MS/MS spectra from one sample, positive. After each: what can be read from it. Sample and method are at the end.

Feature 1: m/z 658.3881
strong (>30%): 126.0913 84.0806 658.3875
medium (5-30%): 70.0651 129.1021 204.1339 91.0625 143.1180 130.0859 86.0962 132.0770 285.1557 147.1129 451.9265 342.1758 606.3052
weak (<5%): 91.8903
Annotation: C28H52N9O9+; most likely C28H51N9O9 as [M+H]+. No structure assigned. Class: Polypeptides. This scan alone may not settle the call. Retention 3.0 min.
Peaks: 70.0651 C4H8N+; 84.0806 C5H10N+; 86.0962 C5H12N+; 126.0913 C7H12NO+; 129.1021 C6H13N2O+; 130.0859 C6H12NO2+; 132.0770 C4H10N3O2+; 143.1180 C7H15N2O+; 147.1129 C6H15N2O2+; 204.1339 C8H18N3O3+; 658.3875 C28H52N9O9+ precursor

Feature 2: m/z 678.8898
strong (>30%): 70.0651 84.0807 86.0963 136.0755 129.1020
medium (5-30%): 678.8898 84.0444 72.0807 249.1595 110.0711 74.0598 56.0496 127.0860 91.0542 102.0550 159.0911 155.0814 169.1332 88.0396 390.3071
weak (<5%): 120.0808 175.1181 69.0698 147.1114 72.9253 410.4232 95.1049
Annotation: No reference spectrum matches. Formula: undetermined. Fragments with one fitting formula: 169.1332 C9H17N2O+, 159.0911 C10H11N2+, 155.0814 C7H11N2O2+, 136.0755 C8H10NO+, 129.1020 C6H13N2O+, 110.0711 C5H8N3+, 102.0550 C4H8NO2+, 91.0542 C7H7+, 88.0396 C3H6NO2+, 86.0963 C5H12N+, 84.0807 C5H10N+, 84.0444 C4H6NO+, 74.0598 C3H8NO+, 72.0807 C4H10N+, 70.0651 C4H8N+, 56.0496 C3H6N+. Often a marker: 136.0755 (tyrosine immonium), 86.0963 (leucine or isoleucine immonium), 84.0807 (lysine or pipecolate immonium); isomers are possible. Retention 3.8 min.

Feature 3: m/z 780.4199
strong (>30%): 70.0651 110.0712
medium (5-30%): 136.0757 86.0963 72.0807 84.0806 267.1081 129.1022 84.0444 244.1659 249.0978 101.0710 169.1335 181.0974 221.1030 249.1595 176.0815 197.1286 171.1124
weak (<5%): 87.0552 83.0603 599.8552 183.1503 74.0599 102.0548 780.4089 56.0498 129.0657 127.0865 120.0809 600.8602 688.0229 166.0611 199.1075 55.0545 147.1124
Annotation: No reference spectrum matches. Formula: undetermined. Fragments with one fitting formula: 171.1124 C8H15N2O2+, 169.1335 C9H17N2O+, 136.0757 C8H10NO+, 129.1022 C6H13N2O+, 110.0712 C5H8N3+, 101.0710 C4H9N2O+, 86.0963 C5H12N+, 84.0806 C5H10N+, 84.0444 C4H6NO+, 72.0807 C4H10N+, 70.0651 C4H8N+. Often a marker: 136.0757 (tyrosine immonium), 110.0712 (histidine immonium), 86.0963 (leucine or isoleucine immonium); isomers are possible. Retention 4.0 min.

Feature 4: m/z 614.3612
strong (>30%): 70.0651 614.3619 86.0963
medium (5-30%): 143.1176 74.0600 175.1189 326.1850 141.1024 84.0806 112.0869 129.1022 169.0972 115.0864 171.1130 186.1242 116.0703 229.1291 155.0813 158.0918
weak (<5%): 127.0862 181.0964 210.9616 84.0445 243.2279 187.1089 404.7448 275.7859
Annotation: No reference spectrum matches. Formula: undetermined. Fragments with one fitting formula: 171.1130 C8H15N2O2+, 169.0972 C8H13N2O2+, 158.0918 C6H12N3O2+, 155.0813 C7H11N2O2+, 143.1176 C7H15N2O+, 141.1024 C7H13N2O+, 129.1022 C6H13N2O+, 116.0703 C5H10NO2+, 115.0864 C5H11N2O+, 112.0869 C5H10N3+, 86.0963 C5H12N+, 84.0806 C5H10N+, 74.0600 C3H8NO+, 70.0651 C4H8N+. Often a marker: 86.0963 (leucine or isoleucine immonium), 70.0651 (proline immonium); isomers are possible. Retention 3.1 min.

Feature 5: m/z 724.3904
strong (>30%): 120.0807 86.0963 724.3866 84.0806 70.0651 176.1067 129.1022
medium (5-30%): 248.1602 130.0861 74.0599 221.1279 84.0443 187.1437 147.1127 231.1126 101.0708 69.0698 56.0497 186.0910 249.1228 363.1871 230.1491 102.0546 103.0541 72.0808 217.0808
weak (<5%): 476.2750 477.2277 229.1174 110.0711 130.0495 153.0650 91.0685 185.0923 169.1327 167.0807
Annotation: C33H54N7O11+; most likely C33H53N7O11 as [M+H]+. No structure assigned. Retention 3.6 min.
Peaks: 56.0497 C3H6N+; 69.0698 C5H9+; 70.0651 C4H8N+; 72.0808 C4H10N+; 74.0599 C3H8NO+; 84.0443 C4H6NO+; 84.0806 C5H10N+; 86.0963 C5H12N+; 101.0708 C4H9N2O+; 102.0546 C4H8NO2+; 103.0541 C8H7+; 110.0711 C5H8N3+; 120.0807 C8H10N+; 129.1022 C6H13N2O+; 130.0861 C6H12NO2+; 147.1127 C6H15N2O2+; 176.1067 C11H14NO+; 186.0910 C12H12NO+; 187.1437 C9H19N2O2+; 217.0808 C8H13N2O5+; 221.1279 C12H17N2O2+; 229.1174 C10H17N2O4+; 230.1491 C10H20N3O3+; 231.1126 C13H15N2O2+; 248.1602 C10H22N3O4+; 249.1228 C13H17N2O3+; 363.1871 C14H27N4O7+; 476.2750 C25H38N3O6+; 724.3866 C33H54N7O11+ precursor

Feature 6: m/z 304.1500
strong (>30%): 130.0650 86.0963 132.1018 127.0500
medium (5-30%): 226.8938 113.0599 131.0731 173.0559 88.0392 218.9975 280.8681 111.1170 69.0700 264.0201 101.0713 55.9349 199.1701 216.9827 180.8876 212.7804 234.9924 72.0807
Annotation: Best ion formula, uncertain: C12H22N3O6+. Retention 2.5 min.
Candidates for C12H21N3O6 [M+H]+, with the chance of each: 13% Asp-Gly-Leu, CC(C)CC(NC(=O)CNC(=O)C(N)CC(=O)O)C(=O)O; 10% Gly-Asp-Leu, CC(C)CC(NC(=O)C(CC(=O)O)NC(=O)CN)C(=O)O; 7% Gly-Asp-Ile, CCC(C)C(NC(=O)C(CC(=O)O)NC(=O)CN)C(=O)O; 6% Asp-Gly-Ile, CCC(C)C(NC(=O)CNC(=O)C(N)CC(=O)O)C(=O)O; 64% other
Peaks: 69.0700 C5H9+; 72.0807 C4H10N+; 86.0963 C5H12N+; 88.0392 C3H6NO2+; 101.0713 C4H9N2O+; 111.1170 C8H15+; 113.0599 C6H9O2+; 127.0500 C5H7N2O2+; 130.0650 C9H8N+; 131.0731 C9H9N+•; 132.1018 C6H14NO2+; 173.0559 C6H9N2O4+

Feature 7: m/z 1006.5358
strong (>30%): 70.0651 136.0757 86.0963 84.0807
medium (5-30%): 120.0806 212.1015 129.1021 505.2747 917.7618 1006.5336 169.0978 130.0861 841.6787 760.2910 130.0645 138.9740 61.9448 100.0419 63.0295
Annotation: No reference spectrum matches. Formula: undetermined. Fragments with one fitting formula: 136.0757 C8H10NO+, 130.0861 C6H12NO2+, 130.0645 C9H8N+, 129.1021 C6H13N2O+, 120.0806 C8H10N+, 86.0963 C5H12N+, 84.0807 C5H10N+, 70.0651 C4H8N+. Often a marker: 136.0757 (tyrosine immonium), 120.0806 (phenylalanine immonium), 86.0963 (leucine or isoleucine immonium); isomers are possible. Retention 3.9 min.

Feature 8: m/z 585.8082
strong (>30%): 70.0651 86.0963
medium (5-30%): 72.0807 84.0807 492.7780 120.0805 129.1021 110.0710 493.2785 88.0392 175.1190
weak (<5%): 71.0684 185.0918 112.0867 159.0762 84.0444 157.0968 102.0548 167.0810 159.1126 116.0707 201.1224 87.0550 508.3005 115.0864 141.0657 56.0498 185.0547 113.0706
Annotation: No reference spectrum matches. Formula: undetermined. Fragments with one fitting formula: 129.1021 C6H13N2O+, 120.0805 C8H10N+, 110.0710 C5H8N3+, 88.0392 C3H6NO2+, 86.0963 C5H12N+, 84.0807 C5H10N+, 72.0807 C4H10N+, 70.0651 C4H8N+. Often a marker: 86.0963 (leucine or isoleucine immonium), 70.0651 (proline immonium); isomers are possible. Retention 4.0 min.

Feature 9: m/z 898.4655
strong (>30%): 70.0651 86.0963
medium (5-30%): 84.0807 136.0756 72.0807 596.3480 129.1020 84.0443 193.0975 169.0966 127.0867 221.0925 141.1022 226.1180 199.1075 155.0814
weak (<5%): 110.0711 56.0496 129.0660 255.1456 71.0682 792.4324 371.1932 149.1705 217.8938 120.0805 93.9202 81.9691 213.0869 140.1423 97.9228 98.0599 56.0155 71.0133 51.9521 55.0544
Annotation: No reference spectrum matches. Formula: undetermined. Fragments with one fitting formula: 155.0814 C7H11N2O2+, 141.1022 C7H13N2O+, 136.0756 C8H10NO+, 129.1020 C6H13N2O+, 127.0867 C6H11N2O+, 86.0963 C5H12N+, 84.0807 C5H10N+, 84.0443 C4H6NO+, 72.0807 C4H10N+, 70.0651 C4H8N+. Often a marker: 136.0756 (tyrosine immonium), 86.0963 (leucine or isoleucine immonium), 84.0807 (lysine or pipecolate immonium); isomers are possible. Retention 4.5 min.

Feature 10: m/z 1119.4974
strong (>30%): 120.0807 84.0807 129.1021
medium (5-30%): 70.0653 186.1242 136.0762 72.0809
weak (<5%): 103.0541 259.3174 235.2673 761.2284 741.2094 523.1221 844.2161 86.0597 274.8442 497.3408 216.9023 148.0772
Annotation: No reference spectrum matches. Formula: undetermined. Fragments with one fitting formula: 136.0762 C8H10NO+, 129.1021 C6H13N2O+, 120.0807 C8H10N+, 84.0807 C5H10N+, 72.0809 C4H10N+, 70.0653 C4H8N+. Often a marker: 120.0807 (phenylalanine immonium), 84.0807 (lysine or pipecolate immonium); isomers are possible. Retention 4.3 min.

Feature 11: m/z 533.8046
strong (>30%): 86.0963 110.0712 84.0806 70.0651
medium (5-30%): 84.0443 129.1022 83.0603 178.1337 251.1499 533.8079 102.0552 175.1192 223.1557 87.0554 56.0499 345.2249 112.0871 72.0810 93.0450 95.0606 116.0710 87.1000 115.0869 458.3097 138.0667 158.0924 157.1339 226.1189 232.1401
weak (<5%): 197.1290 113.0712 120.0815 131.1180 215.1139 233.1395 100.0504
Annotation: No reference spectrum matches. Formula: undetermined. Fragments with one fitting formula: 158.0924 C6H12N3O2+, 157.1339 C8H17N2O+, 129.1022 C6H13N2O+, 116.0710 C5H10NO2+, 115.0869 C5H11N2O+, 110.0712 C5H8N3+, 102.0552 C4H8NO2+, 95.0606 C5H7N2+, 93.0450 C5H5N2+, 87.0554 C3H7N2O+, 86.0963 C5H12N+, 84.0806 C5H10N+, 84.0443 C4H6NO+, 83.0603 C4H7N2+, 72.0810 C4H10N+, 70.0651 C4H8N+, 56.0499 C3H6N+. Often a marker: 110.0712 (histidine immonium), 86.0963 (leucine or isoleucine immonium), 84.0806 (lysine or pipecolate immonium); isomers are possible. Retention 4.2 min.

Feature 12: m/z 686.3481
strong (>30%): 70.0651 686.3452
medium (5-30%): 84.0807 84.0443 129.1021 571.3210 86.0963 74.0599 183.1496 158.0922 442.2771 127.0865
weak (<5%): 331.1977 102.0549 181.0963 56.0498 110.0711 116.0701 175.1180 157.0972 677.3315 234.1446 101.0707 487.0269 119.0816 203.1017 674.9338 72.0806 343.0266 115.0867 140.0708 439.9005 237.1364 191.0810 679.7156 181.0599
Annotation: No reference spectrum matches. Formula: undetermined. Fragments with one fitting formula: 158.0922 C6H12N3O2+, 129.1021 C6H13N2O+, 127.0865 C6H11N2O+, 86.0963 C5H12N+, 84.0807 C5H10N+, 84.0443 C4H6NO+, 74.0599 C3H8NO+, 70.0651 C4H8N+. Often a marker: 70.0651 (proline immonium); isomers are possible. Retention 3.2 min.

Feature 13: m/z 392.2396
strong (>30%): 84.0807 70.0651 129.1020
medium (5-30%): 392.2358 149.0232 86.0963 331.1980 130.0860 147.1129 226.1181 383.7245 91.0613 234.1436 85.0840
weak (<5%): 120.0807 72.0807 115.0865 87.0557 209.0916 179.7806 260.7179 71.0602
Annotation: Best ion formula, uncertain: C17H35N4O4S+. The selected precursor is its M+1 isotope peak. Retention 3.0 min.

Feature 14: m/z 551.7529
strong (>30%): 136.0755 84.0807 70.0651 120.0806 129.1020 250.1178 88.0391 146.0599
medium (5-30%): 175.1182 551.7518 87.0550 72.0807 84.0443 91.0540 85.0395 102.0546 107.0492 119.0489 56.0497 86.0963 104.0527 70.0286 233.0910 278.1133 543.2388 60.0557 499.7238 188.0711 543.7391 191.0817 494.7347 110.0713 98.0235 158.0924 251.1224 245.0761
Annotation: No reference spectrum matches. Formula: undetermined. Fragments with one fitting formula: 158.0924 C6H12N3O2+, 136.0755 C8H10NO+, 129.1020 C6H13N2O+, 120.0806 C8H10N+, 110.0713 C5H8N3+, 107.0492 C7H7O+, 102.0546 C4H8NO2+, 98.0235 C4H4NO2+, 91.0540 C7H7+, 88.0391 C3H6NO2+, 87.0550 C3H7N2O+, 86.0963 C5H12N+, 85.0395 C3H5N2O+, 84.0807 C5H10N+, 84.0443 C4H6NO+, 72.0807 C4H10N+, 70.0651 C4H8N+, 70.0286 C3H4NO+, 56.0497 C3H6N+. Often a marker: 136.0755 (tyrosine immonium), 120.0806 (phenylalanine immonium), 91.0540 (benzyl or tropylium); isomers are possible. Retention 3.5 min.

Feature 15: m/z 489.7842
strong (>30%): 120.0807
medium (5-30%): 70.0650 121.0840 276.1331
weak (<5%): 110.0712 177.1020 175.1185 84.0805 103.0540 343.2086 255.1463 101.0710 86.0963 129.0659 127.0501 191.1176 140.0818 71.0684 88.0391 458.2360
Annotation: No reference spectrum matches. Formula: undetermined. Fragments with one fitting formula: 120.0807 C8H10N+, 70.0650 C4H8N+. Often a marker: 120.0807 (phenylalanine immonium), 70.0650 (proline immonium); isomers are possible. Retention 3.4 min.

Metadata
Source: Mus musculus
Instrument: Q Exactive
Sample: extract: 70% methanol; material: ileum; genotype: wild type
Data set: BAAT knockout mouse metabolome
